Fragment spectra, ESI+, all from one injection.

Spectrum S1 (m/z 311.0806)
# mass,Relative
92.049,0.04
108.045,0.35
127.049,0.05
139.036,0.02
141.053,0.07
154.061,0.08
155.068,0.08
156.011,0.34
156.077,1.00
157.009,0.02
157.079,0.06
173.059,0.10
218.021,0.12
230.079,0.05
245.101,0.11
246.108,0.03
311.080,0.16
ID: Likely Sulfadimethoxine, COc1cc(NS(=O)(=O)c2ccc(N)cc2)nc(OC)n1 (C12H14N4O4S, [M+H]+). Class: Benzene and substituted derivatives. (p = 0.79). RT 5.2 min.
Peaks: 311.080 = C12H15N4O4S+ (precursor); 245.101 = C12H13N4O2+ (loss of H2O2S); 156.077 = C6H10N3O2+ (*Nc1cc(OC)nc(OC)n1); 156.011 = C6H6NO2S+ (*S(=O)(=O)c1ccc(N)cc1); 154.061 = C6H8N3O2+ (*Nc1cc(OC)nc(OC)n1); 127.049 = C5H7N2O2+; 108.045 = C6H6NO+; 92.049 = C6H6N+ (*c1ccc(N)cc1)
Ranked candidates for C12H14N4O4S [M+H]+: Sulfadimethoxine, COc1cc(NS(=O)(=O)c2ccc(N)cc2)nc(OC)n1: 0.79; sulphamoprine, COc1cc(OC)nc(NS(=O)(=O)c2ccc(N)cc2)n1: 0.09; Sulfadoxine, COc1ncnc(NS(=O)(=O)c2ccc(N)cc2)c1OC: 0.05; none of these: 0.07

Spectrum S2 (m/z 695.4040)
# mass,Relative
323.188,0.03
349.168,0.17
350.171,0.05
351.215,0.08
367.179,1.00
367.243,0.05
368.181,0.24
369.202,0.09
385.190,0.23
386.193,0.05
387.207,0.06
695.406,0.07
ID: No formula scored well. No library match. RT 6.6 min.

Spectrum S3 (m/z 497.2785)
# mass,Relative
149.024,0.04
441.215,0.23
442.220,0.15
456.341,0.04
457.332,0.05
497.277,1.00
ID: [M+Na]+ of C28H43O4P; best candidate, uncertain: bis(2,4-ditert-butylphenyl) hydrogen phosphate, CC(C)(C)c1ccc(OP(=O)(O)Oc2ccc(C(C)(C)C)cc2C(C)(C)C)c(C(C)(C)C)c1. Class: Organic phosphoric acids and derivatives. Another ion of the same compound would help confirm this. (p = 0.54). RT 10.4 min.
Peaks: 497.277 = C28H43NaO4P+ (precursor); 441.215 = C24H35NaO4P+ (loss of C4H8)

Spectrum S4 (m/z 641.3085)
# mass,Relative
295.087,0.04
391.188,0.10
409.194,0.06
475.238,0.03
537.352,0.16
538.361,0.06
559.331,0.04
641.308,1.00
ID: Tentative formulas, best first: C34H50KO9+ (score 0.15, explains 100%). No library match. RT 10.4 min.

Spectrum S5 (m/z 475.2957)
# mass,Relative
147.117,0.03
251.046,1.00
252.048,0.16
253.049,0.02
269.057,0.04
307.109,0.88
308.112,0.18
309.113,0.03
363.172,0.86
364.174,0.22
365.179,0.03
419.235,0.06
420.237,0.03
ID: [M+H]+ of C28H43O4P; best candidate, uncertain: bis(2,4-ditert-butylphenyl) hydrogen phosphate, CC(C)(C)c1ccc(OP(=O)(O)Oc2ccc(C(C)(C)C)cc2C(C)(C)C)c(C(C)(C)C)c1. Class: Organic phosphoric acids and derivatives. (p = 0.57). RT 10.4 min.
Peaks: 419.235 = C24H36O4P+ (loss of C4H8); 363.172 = C20H28O4P+; 307.109 = C16H20O4P+
Ranked candidates for C28H43O4P [M+H]+: bis(2,4-ditert-butylphenyl) hydrogen phosphate, CC(C)(C)c1ccc(OP(=O)(O)Oc2ccc(C(C)(C)C)cc2C(C)(C)C)c(C(C)(C)C)c1: 0.57; none of these: 0.43

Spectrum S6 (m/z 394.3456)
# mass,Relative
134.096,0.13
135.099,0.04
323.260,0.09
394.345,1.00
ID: [M+H]+ of C28H43N; best candidate, uncertain: DODPA, CC(C)(C)CC(C)(C)c1ccc(Nc2ccc(C(C)(C)CC(C)(C)C)cc2)cc1. (p = 0.57). RT 12.1 min.
Peaks: 394.345 = C28H44N+ (precursor); 134.096 = C9H12N+
Ranked candidates for C28H43N [M+H]+: DODPA, CC(C)(C)CC(C)(C)c1ccc(Nc2ccc(C(C)(C)CC(C)(C)C)cc2)cc1: 0.57; CCCCCC(C)(C)c1ccc(Nc2ccc(C(C)(C)CCCCC)cc2)cc1: 0.05; CCC(C)(C)C(C)(C)c1ccc(Nc2ccc(C(C)(C)C(C)(C)CC)cc2)cc1: 0.05; none of these: 0.33

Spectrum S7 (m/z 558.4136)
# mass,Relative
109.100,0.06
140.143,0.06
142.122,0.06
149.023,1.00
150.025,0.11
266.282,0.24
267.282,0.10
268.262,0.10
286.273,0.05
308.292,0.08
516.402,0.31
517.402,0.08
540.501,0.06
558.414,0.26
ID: Mass differences fit C2H2O to 516.402. Fragments with one fitting formula: 140.143 C9H18N+. No formula scored well. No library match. RT 12.2 min.

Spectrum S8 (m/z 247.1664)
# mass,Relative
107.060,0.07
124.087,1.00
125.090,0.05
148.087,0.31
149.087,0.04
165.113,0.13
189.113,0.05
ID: Tentative composition C12H19N6+. (p = 0.74). RT 14.2 min.
Peaks: 189.113 = C10H13N4+ (loss of C2H6N2); 165.113 = C8H13N4+ (loss of C4H6N2); 148.087 = C8H10N3+ (loss of C4H9N3); 124.087 = C6H10N3+; 107.060 = C6H7N2+

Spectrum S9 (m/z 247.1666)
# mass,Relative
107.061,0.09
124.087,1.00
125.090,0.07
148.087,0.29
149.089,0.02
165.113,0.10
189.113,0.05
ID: Tentative composition C12H19N6+. (p = 0.74). RT 14.3 min.
Peaks: 189.113 = C10H13N4+ (loss of C2H6N2); 165.113 = C8H13N4+ (loss of C4H6N2); 148.087 = C8H10N3+ (loss of C4H9N3); 124.087 = C6H10N3+; 107.061 = C6H7N2+

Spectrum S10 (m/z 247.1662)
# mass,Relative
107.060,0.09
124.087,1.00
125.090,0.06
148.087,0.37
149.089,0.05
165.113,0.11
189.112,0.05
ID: Tentative composition C12H19N6+. (p = 0.74). RT 14.3 min.
Peaks: 189.112 = C10H13N4+ (loss of C2H6N2); 165.113 = C8H13N4+ (loss of C4H6N2); 148.087 = C8H10N3+ (loss of C4H9N3); 124.087 = C6H10N3+; 107.060 = C6H7N2+

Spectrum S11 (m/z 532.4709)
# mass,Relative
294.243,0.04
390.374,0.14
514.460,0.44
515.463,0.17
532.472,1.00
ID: Tentative composition C34H62NO3+. (p = 0.73). RT 15.7 min.
Peaks: 532.472 = C34H62NO3+ (precursor); 514.460 = C34H60NO2+ (loss of H2O); 390.374 = C26H48NO+; 294.243 = C18H32NO2+

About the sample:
Species named by the depositors: Homo sapiens
MS platform: maXis
Project: Mattress Dust
MassIVE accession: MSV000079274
